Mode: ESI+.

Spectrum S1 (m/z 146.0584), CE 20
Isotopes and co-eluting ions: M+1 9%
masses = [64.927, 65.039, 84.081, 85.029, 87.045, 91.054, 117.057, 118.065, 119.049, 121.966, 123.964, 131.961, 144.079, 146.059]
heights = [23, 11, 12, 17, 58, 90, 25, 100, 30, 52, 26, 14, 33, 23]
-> Ion formula C9H8NO+; adduct and structure open. A better scan would help confirm this. Elutes at 9.5 min.
Peak assignments: m/z 65.039 C5H5+ (loss of C4H3NO) | m/z 91.054 C7H7+ (loss of C2HNO) | m/z 118.065 C8H8N+ (loss of CO) | m/z 119.049 C8H7O+ (loss of HCN) | m/z 146.059 C9H8NO+ (precursor)

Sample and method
Organism or sample type: Homo sapiens
Acquired on: Bruker Impact II QqTOF
Material: serum
Method: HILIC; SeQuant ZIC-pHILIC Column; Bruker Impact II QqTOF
Clinical group: compensated NAFLD-related cirrhosis
Sample: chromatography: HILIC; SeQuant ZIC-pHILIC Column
Project: Cirrhosis-related metabolomics study
